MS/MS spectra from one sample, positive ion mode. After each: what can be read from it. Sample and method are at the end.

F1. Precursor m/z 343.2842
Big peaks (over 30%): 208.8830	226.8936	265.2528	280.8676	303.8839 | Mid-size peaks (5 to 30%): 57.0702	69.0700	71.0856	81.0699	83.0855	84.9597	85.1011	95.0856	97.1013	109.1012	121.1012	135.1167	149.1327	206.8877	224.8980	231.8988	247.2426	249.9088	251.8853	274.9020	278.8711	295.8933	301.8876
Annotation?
Tentative composition C20H39O4+. Much of the strong signal is not assigned to this ion. Elutes at 748 s.

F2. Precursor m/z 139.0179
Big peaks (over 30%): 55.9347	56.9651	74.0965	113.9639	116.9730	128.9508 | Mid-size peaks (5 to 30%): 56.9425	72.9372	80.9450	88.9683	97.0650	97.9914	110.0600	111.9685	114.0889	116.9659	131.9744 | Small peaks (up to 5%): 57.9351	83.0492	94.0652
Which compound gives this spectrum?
Likely inorganic or metal-containing ion. Estimated probability 0.80. Elutes at 749 s.

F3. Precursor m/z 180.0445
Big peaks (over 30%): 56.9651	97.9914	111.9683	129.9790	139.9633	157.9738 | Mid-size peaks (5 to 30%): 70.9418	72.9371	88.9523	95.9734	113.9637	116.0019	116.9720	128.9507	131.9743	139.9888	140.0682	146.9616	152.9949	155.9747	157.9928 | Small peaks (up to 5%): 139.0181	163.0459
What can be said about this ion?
Probably not a sample metabolite as such: calcium adduct ion, CaC6H10N3O+. This scan alone may not settle the call. Estimated probability 0.92. Elutes at 750 s.

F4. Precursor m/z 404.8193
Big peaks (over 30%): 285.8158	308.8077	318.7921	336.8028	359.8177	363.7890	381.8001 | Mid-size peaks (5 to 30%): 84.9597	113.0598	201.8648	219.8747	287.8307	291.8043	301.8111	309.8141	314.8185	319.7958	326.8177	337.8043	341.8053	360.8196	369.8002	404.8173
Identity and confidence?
Likely inorganic or metal-containing ion. Estimated probability 0.80. Elutes at 750 s.

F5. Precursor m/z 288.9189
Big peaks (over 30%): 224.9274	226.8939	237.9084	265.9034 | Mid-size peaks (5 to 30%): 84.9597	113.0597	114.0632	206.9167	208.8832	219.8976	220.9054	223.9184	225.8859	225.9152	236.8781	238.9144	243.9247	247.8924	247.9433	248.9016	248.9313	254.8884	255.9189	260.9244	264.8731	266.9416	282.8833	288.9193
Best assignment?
Likely inorganic or metal-containing ion. Estimated probability 0.80. Elutes at 750 s.

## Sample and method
Organism: Baboon
MS platform: Q Exactive
Study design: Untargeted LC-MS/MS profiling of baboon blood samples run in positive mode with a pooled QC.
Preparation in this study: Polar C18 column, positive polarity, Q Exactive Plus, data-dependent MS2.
Material: blood
Method: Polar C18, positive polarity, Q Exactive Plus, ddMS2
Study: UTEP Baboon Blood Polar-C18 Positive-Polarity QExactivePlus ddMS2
